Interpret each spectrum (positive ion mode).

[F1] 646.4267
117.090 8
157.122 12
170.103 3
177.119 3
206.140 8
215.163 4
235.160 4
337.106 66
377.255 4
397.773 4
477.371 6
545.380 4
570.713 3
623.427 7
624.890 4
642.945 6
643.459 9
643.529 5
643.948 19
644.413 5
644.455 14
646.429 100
Low-mass fragments fit 170.103 C6H12N5O+, 157.122 C9H17O2+. No formula scored well. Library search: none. Observed at 519 s.

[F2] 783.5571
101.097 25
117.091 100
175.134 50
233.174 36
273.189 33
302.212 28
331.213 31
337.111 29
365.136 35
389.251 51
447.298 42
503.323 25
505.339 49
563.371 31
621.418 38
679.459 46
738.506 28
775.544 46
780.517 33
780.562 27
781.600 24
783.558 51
Low-mass fragments fit 117.091 C6H13O2+, 101.097 C6H13O+. No formula scored well. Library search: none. Observed at 519 s.

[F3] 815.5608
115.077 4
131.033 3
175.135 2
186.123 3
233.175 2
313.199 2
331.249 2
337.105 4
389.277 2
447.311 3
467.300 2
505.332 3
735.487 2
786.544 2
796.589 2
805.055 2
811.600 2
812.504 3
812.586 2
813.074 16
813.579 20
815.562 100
Best ion formula, uncertain: C42H82NNaO10P+. What was isolated is the M+1 isotope of that ion. Observed at 521 s.

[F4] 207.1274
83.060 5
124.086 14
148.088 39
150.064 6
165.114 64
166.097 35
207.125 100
No formula scored well. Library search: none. Observed at 522 s.

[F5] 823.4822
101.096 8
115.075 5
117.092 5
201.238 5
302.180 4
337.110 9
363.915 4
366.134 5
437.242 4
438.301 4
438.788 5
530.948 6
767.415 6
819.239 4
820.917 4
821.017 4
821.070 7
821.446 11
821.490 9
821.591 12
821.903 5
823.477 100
Best ion formula, uncertain: C42H72NaO14+. Observed at 524 s.

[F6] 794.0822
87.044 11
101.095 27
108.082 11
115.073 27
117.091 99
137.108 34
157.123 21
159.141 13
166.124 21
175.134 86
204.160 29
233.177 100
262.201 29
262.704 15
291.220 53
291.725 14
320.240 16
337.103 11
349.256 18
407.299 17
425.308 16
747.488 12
Low-mass fragments fit 157.123 C9H17O2+, 137.108 C8H13N2+, 117.091 C6H13O2+, 87.044 C4H7O2+. No formula scored well. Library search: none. Observed at 526 s.

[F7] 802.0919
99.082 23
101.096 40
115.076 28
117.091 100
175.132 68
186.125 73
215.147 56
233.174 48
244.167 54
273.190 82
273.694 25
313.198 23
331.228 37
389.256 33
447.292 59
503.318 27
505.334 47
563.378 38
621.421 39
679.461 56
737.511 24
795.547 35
Low-mass fragments fit 117.091 C6H13O2+, 115.076 C6H11O2+, 101.096 C6H13O+. No formula scored well. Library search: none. Observed at 526 s.

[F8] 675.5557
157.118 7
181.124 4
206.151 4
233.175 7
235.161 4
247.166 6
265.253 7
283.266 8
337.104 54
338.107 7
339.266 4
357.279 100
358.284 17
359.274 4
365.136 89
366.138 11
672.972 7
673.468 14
Best ion formula, uncertain: C42H75O6+. This scan alone may not settle the call. Observed at 526 s.

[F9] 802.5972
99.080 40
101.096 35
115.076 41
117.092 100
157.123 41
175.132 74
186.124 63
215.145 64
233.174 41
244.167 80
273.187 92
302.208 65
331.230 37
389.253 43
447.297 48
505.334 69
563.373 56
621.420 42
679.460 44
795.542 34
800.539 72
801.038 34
Low-mass fragments fit 117.092 C6H13O2+, 115.076 C6H11O2+, 101.096 C6H13O+. No formula scored well. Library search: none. Observed at 529 s.

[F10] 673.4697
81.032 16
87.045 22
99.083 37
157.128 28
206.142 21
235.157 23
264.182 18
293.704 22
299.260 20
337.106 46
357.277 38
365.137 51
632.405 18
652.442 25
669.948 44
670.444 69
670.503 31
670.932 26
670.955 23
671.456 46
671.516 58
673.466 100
Best ion formula, uncertain: C40H65O8+. This scan alone may not settle the call. Observed at 529 s.

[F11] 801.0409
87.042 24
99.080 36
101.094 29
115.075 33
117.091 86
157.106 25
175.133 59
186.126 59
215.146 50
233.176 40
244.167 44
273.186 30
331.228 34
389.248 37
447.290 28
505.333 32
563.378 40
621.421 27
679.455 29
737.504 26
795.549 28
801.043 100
Low-mass fragments fit 117.091 C6H13O2+, 99.080 C6H11O+. No formula scored well. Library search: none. Observed at 530 s.

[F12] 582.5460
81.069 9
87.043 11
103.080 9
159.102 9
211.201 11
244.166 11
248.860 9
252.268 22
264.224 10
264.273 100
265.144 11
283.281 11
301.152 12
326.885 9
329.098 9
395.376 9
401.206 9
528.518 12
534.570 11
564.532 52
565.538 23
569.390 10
Composition C36H72NO4+; not identified further. Observed at 530 s.

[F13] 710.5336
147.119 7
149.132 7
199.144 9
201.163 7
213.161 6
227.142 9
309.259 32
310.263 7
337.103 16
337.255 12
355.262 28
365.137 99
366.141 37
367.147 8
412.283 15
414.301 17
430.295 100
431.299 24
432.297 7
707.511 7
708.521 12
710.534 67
Likely formula C44H71NO6 ([M+H]+, ion C44H72NO6+). Observed at 530 s.

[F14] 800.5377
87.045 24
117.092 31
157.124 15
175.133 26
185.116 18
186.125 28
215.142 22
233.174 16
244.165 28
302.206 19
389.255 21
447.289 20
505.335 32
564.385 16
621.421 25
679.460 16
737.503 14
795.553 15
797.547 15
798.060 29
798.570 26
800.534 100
No formula scored well. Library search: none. Observed at 530 s.

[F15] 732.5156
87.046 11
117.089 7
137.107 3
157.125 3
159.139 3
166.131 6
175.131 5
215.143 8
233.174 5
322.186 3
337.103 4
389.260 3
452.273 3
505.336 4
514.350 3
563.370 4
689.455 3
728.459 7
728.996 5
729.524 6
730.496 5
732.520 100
Composition C44H71NNaO6+; not identified further. Another ion of the same compound would help confirm this. Observed at 531 s.

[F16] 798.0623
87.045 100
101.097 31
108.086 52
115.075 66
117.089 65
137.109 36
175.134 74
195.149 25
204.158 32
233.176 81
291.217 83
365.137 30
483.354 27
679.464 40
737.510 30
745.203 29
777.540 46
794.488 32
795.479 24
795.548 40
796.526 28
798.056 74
Low-mass fragments fit 115.075 C6H11O2+. No formula scored well. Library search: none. Observed at 531 s.

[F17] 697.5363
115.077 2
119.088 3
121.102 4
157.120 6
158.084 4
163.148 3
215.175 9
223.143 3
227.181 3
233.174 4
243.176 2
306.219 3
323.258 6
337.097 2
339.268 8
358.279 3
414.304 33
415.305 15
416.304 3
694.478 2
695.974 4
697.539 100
Best ion formula, uncertain: C42H74NaO6+. Another ion of the same compound would help confirm this. Observed at 534 s.

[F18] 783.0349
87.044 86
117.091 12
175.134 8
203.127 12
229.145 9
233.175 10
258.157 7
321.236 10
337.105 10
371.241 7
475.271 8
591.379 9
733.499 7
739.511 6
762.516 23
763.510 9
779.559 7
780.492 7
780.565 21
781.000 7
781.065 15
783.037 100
Low-mass fragments fit 117.091 C6H13O2+, 87.044 C4H7O2+. No formula scored well. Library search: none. Observed at 535 s.

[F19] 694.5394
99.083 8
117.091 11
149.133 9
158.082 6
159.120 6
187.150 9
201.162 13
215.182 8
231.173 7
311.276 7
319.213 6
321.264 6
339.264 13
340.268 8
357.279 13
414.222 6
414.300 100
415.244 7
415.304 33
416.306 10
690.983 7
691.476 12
Best ion formula, uncertain: C44H72NO5+. Observed at 536 s.
Peak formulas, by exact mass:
  414.300 C26H40NO3+
  357.279 C24H37O2+
  321.264 C17H37O5+
  158.082 C7H12NO3+
  149.133 C11H17+
  117.091 C6H13O2+

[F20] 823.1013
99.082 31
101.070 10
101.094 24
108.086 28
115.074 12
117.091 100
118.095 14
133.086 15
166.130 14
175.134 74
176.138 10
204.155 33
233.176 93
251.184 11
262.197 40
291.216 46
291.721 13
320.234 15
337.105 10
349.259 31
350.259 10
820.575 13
Low-mass fragments fit 133.086 C6H13O3+, 117.091 C6H13O2+, 101.070 C4H9N2O+. Possible markers: 133.086 (polyethylene glycol unit). No formula scored well. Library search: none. Observed at 536 s.

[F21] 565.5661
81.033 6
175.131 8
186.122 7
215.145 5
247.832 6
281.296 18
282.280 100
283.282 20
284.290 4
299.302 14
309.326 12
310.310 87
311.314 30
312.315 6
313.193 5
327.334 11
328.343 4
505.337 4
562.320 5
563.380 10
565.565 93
Likely N-[2-(hexadecanoylamino)ethyl]octadecanamide, CCCCCCCCCCCCCCCCCC(=O)NCCNC(=O)CCCCCCCCCCCCCCC or a close isomer (C36H72N2O2, [M+H]+). Likely class: Fatty Acyls. This scan alone may not settle the call. Observed at 536 s.
Peak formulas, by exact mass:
  565.565 precursor
  310.310 C20H40NO+
  309.326 C20H41N2+
  282.280 C18H36NO+
  281.296 C18H37N2+
  81.033 C5H5O+
Candidates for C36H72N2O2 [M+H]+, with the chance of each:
  N-[2-(hexadecanoylamino)ethyl]octadecanamide, CCCCCCCCCCCCCCCCCC(=O)NCCNC(=O)CCCCCCCCCCCCCCC (71%)
  not listed (29%)

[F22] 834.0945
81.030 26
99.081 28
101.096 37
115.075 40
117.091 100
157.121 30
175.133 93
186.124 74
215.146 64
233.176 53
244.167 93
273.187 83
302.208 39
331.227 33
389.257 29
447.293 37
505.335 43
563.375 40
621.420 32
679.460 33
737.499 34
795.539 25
Low-mass fragments fit 117.091 C6H13O2+, 115.075 C6H11O2+, 101.096 C6H13O+, 99.081 C6H11O+. No formula scored well. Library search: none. Observed at 537 s.

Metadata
Sample origin: Homo sapiens
Acquired on: maXis
Study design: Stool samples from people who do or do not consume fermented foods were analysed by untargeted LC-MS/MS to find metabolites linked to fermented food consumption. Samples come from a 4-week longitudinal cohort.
Material: feces
Study: Danone fermentation study
